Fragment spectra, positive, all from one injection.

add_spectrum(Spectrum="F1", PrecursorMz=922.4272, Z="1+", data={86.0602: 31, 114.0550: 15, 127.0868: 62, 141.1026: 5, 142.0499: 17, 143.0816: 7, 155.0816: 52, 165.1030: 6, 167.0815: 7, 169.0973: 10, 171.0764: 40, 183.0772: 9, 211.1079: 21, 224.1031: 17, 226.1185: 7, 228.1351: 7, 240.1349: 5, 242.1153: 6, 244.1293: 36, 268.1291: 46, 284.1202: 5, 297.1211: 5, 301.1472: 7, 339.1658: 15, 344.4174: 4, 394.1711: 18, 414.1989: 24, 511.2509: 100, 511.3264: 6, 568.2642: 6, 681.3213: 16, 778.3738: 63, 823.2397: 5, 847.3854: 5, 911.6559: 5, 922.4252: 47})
Likely formula C39H59N11O15 ([M+H]+, ion C39H60N11O15+). Confidence 0.74. Retention 1.5 min.
Peak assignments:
  922.4252 C39H60N11O15+ (precursor)
  847.3854 C38H55N8O14+ loss of CH5N3O
  297.1211 C13H13N8O+
  284.1202 C7H18N5O7+
  268.1291 C12H18N3O4+
  244.1293 C10H18N3O4+
  242.1153 C11H12N7+
  240.1349 C11H18N3O3+
  228.1351 C10H18N3O3+
  226.1185 C10H16N3O3+
  224.1031 C10H14N3O3+
  211.1079 C10H15N2O3+
  183.0772 C8H11N2O3+
  171.0764 C7H11N2O3+
  169.0973 C8H13N2O2+
  167.0815 C8H11N2O2+
  165.1030 C9H13N2O+
  155.0816 C7H11N2O2+
  143.0816 C6H11N2O2+
  142.0499 C6H8NO3+
  141.1026 C7H13N2O+
  127.0868 C6H11N2O+
  114.0550 C5H8NO2+
  86.0602 C4H8NO+
Ranked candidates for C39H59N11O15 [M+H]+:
  CC(NC(=O)C1CCCN1C(=O)CNC(=O)C1CC(O)CN1C(=O)C1CCCN1C(=O)CNC(=O)C1CC(O)CN1C(=O)C1CCCN1C(=O)CNC(=O)C(N)CO)C(=O)NCC(=O)O (in silico) (0.10)
  not listed (0.90)

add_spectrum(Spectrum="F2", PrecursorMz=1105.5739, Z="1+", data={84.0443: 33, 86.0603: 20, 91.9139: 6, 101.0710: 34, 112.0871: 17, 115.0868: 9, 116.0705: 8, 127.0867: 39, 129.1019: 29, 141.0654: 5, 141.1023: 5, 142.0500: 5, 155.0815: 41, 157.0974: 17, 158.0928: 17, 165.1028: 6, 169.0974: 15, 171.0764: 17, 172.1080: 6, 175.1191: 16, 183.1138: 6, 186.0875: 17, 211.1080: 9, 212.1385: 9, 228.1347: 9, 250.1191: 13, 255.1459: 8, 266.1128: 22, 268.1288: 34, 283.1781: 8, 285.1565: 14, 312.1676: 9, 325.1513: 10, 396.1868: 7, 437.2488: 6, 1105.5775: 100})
Fragments with one fitting formula: 172.1080 C7H14N3O2+, 171.0764 C7H11N2O3+, 169.0974 C8H13N2O2+, 165.1028 C9H13N2O+, 158.0928 C6H12N3O2+, 157.0974 C7H13N2O2+, 155.0815 C7H11N2O2+, 142.0500 C6H8NO3+, 141.1023 C7H13N2O+, 141.0654 C6H9N2O2+, 127.0867 C6H11N2O+, 116.0705 C5H10NO2+, 115.0868 C5H11N2O+, 112.0871 C5H10N3+, 101.0710 C4H9N2O+, 86.0603 C4H8NO+, 84.0443 C4H6NO+. Retention 1.6 min.

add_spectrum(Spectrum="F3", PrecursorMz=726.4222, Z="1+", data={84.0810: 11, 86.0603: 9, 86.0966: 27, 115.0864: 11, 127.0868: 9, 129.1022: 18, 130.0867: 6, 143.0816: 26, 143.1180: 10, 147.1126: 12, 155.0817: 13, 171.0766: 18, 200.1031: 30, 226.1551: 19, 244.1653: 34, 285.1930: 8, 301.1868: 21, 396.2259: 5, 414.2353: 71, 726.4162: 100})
Fragments with one fitting formula: 171.0766 C7H11N2O3+, 155.0817 C7H11N2O2+, 147.1126 C6H15N2O2+, 143.1180 C7H15N2O+, 143.0816 C6H11N2O2+, 130.0867 C6H12NO2+, 129.1022 C6H13N2O+, 127.0868 C6H11N2O+, 115.0864 C5H11N2O+, 86.0966 C5H12N+, 86.0603 C4H8NO+, 84.0810 C5H10N+. Retention 1.4 min.

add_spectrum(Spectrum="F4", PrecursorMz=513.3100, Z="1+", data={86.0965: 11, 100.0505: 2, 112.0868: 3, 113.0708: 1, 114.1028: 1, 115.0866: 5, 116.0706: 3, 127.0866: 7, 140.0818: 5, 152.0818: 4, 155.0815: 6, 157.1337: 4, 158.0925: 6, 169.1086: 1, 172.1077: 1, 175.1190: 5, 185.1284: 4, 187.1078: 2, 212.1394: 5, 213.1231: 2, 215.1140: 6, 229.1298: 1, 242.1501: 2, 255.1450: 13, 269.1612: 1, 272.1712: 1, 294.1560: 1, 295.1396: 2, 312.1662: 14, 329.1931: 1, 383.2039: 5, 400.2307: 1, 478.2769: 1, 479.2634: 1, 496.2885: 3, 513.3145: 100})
Fragments with one fitting formula: 172.1077 C7H14N3O2+, 169.1086 C7H13N4O+, 158.0925 C6H12N3O2+, 157.1337 C8H17N2O+, 155.0815 C7H11N2O2+, 152.0818 C7H10N3O+, 140.0818 C6H10N3O+, 127.0866 C6H11N2O+, 116.0706 C5H10NO2+, 115.0866 C5H11N2O+, 114.1028 C5H12N3+, 113.0708 C5H9N2O+, 112.0868 C5H10N3+, 100.0505 C3H6N3O+, 86.0965 C5H12N+. Ranked ion formulas (unconfirmed): C25H45N4O5S+, score 0.20. Retention 0.5 min.

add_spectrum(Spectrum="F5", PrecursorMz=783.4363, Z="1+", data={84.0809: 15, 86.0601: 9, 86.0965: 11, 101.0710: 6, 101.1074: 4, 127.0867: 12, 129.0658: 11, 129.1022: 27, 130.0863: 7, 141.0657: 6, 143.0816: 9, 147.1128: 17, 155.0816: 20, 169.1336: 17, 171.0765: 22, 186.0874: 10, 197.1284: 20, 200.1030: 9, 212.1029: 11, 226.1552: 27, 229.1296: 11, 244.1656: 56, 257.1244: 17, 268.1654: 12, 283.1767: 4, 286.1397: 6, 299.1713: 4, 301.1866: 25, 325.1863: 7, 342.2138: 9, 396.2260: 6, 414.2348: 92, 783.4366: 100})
Best ion formula, uncertain: C34H59N10O11+. Confidence 0.50. Retention 1.5 min.
Peak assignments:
  783.4366 C34H59N10O11+ (precursor)
  301.1866 C13H25N4O4+
  286.1397 C12H20N3O5+
  283.1767 C13H23N4O3+
  268.1654 C13H22N3O3+
  257.1244 C10H17N4O4+
  244.1656 C11H22N3O3+
  229.1296 C9H17N4O3+
  226.1552 C11H20N3O2+
  212.1029 C9H14N3O3+
  200.1030 C8H14N3O3+
  197.1284 C10H17N2O2+
  186.0874 C7H12N3O3+
  171.0765 C7H11N2O3+
  169.1336 C9H17N2O+
  155.0816 C7H11N2O2+
  147.1128 C6H15N2O2+
  143.0816 C6H11N2O2+
  141.0657 C6H9N2O2+
  130.0863 C6H12NO2+
  129.1022 C6H13N2O+
  129.0658 C5H9N2O2+
  127.0867 C6H11N2O+
  101.1074 C5H13N2+
  101.0710 C4H9N2O+
  86.0965 C5H12N+
  86.0601 C4H8NO+
  84.0809 C5H10N+

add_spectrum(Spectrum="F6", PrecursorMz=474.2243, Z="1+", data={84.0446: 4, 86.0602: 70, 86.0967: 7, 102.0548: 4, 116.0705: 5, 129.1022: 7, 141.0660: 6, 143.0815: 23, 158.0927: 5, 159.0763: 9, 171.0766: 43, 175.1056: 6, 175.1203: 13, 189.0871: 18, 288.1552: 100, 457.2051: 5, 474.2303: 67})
Fragments with one fitting formula: 171.0766 C7H11N2O3+, 159.0763 C6H11N2O3+, 158.0927 C6H12N3O2+, 143.0815 C6H11N2O2+, 141.0660 C6H9N2O2+, 129.1022 C6H13N2O+, 86.0967 C5H12N+, 86.0602 C4H8NO+. Ranked ion formulas (unconfirmed): C24H32N3O7+, score 0.10. Retention 0.7 min.

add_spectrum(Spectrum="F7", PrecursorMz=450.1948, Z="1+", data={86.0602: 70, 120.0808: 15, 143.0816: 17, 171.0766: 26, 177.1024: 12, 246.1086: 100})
Fragments with one fitting formula: 171.0766 C7H11N2O3+, 143.0816 C6H11N2O2+, 120.0808 C8H10N+, 86.0602 C4H8NO+. Retention 1.3 min.

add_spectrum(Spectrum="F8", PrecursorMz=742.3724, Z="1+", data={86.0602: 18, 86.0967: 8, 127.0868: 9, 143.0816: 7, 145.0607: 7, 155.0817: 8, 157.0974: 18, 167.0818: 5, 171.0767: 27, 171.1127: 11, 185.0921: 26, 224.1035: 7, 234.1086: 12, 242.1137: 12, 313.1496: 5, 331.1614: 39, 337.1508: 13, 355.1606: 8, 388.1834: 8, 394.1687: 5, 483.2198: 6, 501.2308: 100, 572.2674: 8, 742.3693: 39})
Fragments with one fitting formula: 171.1127 C8H15N2O2+, 171.0767 C7H11N2O3+, 157.0974 C7H13N2O2+, 155.0817 C7H11N2O2+, 145.0607 C5H9N2O3+, 143.0816 C6H11N2O2+, 127.0868 C6H11N2O+, 86.0967 C5H12N+, 86.0602 C4H8NO+. Ranked ion formulas (unconfirmed): C30H56N5O16+, score 0.14. Retention 1.5 min.

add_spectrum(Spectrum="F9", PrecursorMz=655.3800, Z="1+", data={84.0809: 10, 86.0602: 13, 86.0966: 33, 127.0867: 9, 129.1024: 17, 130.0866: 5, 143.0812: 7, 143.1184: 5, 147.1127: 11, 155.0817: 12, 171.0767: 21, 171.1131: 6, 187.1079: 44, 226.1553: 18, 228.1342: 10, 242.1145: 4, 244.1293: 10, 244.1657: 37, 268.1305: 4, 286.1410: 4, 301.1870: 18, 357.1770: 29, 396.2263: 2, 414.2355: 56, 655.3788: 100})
Likely formula C29H50N8O9 ([M+H]+, ion C29H51N8O9+). Confidence 0.82. Retention 1.1 min.
Peak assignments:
  655.3788 C29H51N8O9+ (precursor)
  414.2355 C18H32N5O6+
  301.1870 C13H25N4O4+
  268.1305 C13H14N7+
  244.1657 C11H22N3O3+
  244.1293 C10H18N3O4+
  228.1342 C10H18N3O3+
  226.1553 C11H20N3O2+
  187.1079 C8H15N2O3+
  171.1131 C8H15N2O2+
  171.0767 C7H11N2O3+
  155.0817 C7H11N2O2+
  147.1127 C6H15N2O2+
  143.1184 C7H15N2O+
  143.0812 C6H11N2O2+
  130.0866 C6H12NO2+
  129.1024 C6H13N2O+
  127.0867 C6H11N2O+
  86.0966 C5H12N+
  86.0602 C4H8NO+
  84.0809 C5H10N+

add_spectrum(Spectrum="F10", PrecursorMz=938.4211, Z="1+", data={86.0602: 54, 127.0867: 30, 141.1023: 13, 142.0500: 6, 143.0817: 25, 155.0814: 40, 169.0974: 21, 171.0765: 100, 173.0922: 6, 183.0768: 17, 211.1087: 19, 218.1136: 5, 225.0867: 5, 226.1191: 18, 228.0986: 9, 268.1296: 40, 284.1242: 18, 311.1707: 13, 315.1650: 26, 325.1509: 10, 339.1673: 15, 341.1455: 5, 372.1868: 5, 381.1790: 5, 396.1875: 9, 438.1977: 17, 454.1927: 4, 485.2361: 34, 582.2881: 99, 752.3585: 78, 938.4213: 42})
Best ion formula, uncertain: C39H60N11O16+. Confidence 0.67. Retention 1.5 min.
Peak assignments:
  938.4213 C39H60N11O16+ (precursor)
  284.1242 C12H18N3O5+
  226.1191 C10H16N3O3+
  225.0867 C10H13N2O4+
  218.1136 C8H16N3O4+
  211.1087 C10H15N2O3+
  183.0768 C8H11N2O3+
  173.0922 C7H13N2O3+
  171.0765 C7H11N2O3+
  169.0974 C8H13N2O2+
  155.0814 C7H11N2O2+
  143.0817 C6H11N2O2+
  142.0500 C6H8NO3+
  141.1023 C7H13N2O+
  127.0867 C6H11N2O+
  86.0602 C4H8NO+

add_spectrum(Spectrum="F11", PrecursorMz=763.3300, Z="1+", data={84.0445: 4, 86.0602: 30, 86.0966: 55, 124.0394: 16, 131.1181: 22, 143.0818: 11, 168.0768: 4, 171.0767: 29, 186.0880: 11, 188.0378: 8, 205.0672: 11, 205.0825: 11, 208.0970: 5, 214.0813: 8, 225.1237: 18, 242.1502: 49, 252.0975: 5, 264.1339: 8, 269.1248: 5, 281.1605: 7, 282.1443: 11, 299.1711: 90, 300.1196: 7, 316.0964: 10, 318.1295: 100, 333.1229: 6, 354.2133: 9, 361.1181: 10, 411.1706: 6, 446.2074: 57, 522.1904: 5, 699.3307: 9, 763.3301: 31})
Fragments with one fitting formula: 171.0767 C7H11N2O3+, 143.0818 C6H11N2O2+, 131.1181 C6H15N2O+, 124.0394 C6H6NO2+, 86.0966 C5H12N+, 86.0602 C4H8NO+. Retention 0.6 min.

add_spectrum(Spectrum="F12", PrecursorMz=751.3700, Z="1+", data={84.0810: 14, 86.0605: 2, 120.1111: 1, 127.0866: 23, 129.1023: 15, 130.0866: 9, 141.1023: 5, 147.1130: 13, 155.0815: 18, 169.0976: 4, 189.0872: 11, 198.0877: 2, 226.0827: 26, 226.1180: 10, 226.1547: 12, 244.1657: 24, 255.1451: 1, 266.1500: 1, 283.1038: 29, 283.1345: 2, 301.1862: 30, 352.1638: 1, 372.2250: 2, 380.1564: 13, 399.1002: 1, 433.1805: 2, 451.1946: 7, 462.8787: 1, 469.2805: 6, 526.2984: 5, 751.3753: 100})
Likely formula C32H50N10O11 ([M+H]+, ion C32H51N10O11+). Confidence 0.73. Retention 0.6 min.
Peak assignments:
  751.3753 C32H51N10O11+ (precursor)
  451.1946 C19H27N6O7+
  352.1638 C16H18N9O+
  301.1862 C13H25N4O4+
  283.1038 C11H15N4O5+
  266.1500 C13H20N3O3+
  255.1451 C11H19N4O3+
  244.1657 C11H22N3O3+
  226.1547 C11H20N3O2+
  226.1180 C10H16N3O3+
  226.0827 C9H12N3O4+
  198.0877 C8H12N3O3+
  189.0872 C7H13N2O4+
  169.0976 C8H13N2O2+
  155.0815 C7H11N2O2+
  147.1130 C6H15N2O2+
  141.1023 C7H13N2O+
  130.0866 C6H12NO2+
  129.1023 C6H13N2O+
  127.0866 C6H11N2O+
  86.0605 C4H8NO+
  84.0810 C5H10N+

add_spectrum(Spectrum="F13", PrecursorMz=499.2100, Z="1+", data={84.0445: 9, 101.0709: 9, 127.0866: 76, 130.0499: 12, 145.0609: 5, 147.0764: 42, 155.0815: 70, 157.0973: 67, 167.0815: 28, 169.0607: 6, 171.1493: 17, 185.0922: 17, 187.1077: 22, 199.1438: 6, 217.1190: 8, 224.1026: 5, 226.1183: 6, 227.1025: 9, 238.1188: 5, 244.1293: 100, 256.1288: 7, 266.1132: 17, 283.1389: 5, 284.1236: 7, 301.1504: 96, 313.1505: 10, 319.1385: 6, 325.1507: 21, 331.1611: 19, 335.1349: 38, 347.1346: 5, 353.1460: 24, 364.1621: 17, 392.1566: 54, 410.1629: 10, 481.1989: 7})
Fragments with one fitting formula: 171.1493 C9H19N2O+, 169.0607 C7H9N2O3+, 167.0815 C8H11N2O2+, 157.0973 C7H13N2O2+, 155.0815 C7H11N2O2+, 147.0764 C5H11N2O3+, 130.0499 C5H8NO3+, 127.0866 C6H11N2O+, 101.0709 C4H9N2O+, 84.0445 C4H6NO+. Retention 0.7 min.

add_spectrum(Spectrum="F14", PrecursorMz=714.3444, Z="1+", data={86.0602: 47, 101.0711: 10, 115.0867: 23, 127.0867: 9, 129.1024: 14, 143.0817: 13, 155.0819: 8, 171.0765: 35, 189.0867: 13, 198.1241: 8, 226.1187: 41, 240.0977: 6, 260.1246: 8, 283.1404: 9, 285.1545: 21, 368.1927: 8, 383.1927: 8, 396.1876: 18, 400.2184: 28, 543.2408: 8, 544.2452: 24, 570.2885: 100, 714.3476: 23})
Best ion formula, uncertain: C29H48N9O12+. Confidence 0.52. Retention 1.4 min.
Peak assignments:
  714.3476 C29H48N9O12+ (precursor)
  570.2885 C24H40N7O9+
  544.2452 C17H36N8O12+•
  543.2408 C22H35N6O10+
  285.1545 C11H25O8+
  283.1404 C12H19N4O4+
  240.0977 C10H14N3O4+
  226.1187 C10H16N3O3+
  198.1241 C9H16N3O2+
  189.0867 C7H13N2O4+
  171.0765 C7H11N2O3+
  155.0819 C7H11N2O2+
  143.0817 C6H11N2O2+
  129.1024 C6H13N2O+
  127.0867 C6H11N2O+
  115.0867 C5H11N2O+
  101.0711 C4H9N2O+
  86.0602 C4H8NO+

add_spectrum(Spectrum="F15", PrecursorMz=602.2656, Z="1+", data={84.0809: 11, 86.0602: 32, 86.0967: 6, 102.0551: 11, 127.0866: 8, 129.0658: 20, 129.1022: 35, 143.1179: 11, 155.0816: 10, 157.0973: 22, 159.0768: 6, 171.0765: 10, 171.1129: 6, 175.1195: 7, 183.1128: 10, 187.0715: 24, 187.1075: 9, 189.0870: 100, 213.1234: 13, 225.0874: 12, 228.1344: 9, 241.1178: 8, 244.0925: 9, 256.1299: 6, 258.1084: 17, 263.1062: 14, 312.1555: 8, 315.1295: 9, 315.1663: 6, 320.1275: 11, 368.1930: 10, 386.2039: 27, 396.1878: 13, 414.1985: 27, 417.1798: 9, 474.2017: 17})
Best ion formula, uncertain: C29H40N5O7S+. This spectrum alone may not be enough to confirm it. Confidence 0.56. Retention 0.5 min.
Peak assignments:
  396.1878 C17H26N5O6+
  386.2039 C16H28N5O6+
  368.1930 C16H26N5O5+
  315.1663 C13H23N4O5+
  315.1295 C12H19N4O6+
  312.1555 C14H22N3O5+
  258.1084 C10H16N3O5+
  256.1299 C11H18N3O4+
  244.0925 C9H14N3O5+
  241.1178 C11H17N2O4+
  228.1344 C10H18N3O3+
  225.0874 C10H13N2O4+
  213.1234 C10H17N2O3+
  189.0870 C7H13N2O4+
  187.1075 C8H15N2O3+
  187.0715 C7H11N2O4+
  183.1128 C9H15N2O2+
  175.1195 C6H15N4O2+
  171.1129 C8H15N2O2+
  171.0765 C7H11N2O3+
  159.0768 C6H11N2O3+
  157.0973 C7H13N2O2+
  155.0816 C7H11N2O2+
  143.1179 C7H15N2O+
  129.1022 C6H13N2O+
  129.0658 C5H9N2O2+
  127.0866 C6H11N2O+
  102.0551 C4H8NO2+
  86.0967 C5H12N+
  86.0602 C4H8NO+
  84.0809 C5H10N+

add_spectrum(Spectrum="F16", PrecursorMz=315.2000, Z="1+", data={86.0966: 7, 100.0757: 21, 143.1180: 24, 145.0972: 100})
Best ion formula, uncertain: C14H27N4O4+. Confidence 0.71. Retention 0.6 min.
Peak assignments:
  145.0972 C6H13N2O2+
  143.1180 C7H15N2O+
  100.0757 C5H10NO+
  86.0966 C5H12N+

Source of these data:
Organism: Bacillus amyloliquefaciens
MS platform: Q Exactive
Study design: Interaction between Pseudomonas chlororaphis PCL1606 and Bacillus amyloliquefaciens FZB42 on King's B agar was studied by metabolomics. Monocultures, co-cultures with wild-type Bacillus and with a glpK mutant (Mut5) were sampled at 24 and 48 h, alongside medium controls.
Strain: FZB42
Genotype: wild type
Treatment: monoculture
Medium: King's B agar
Time: 48 h
Study: PCL1606-amyloliquefaciens defin
Accession: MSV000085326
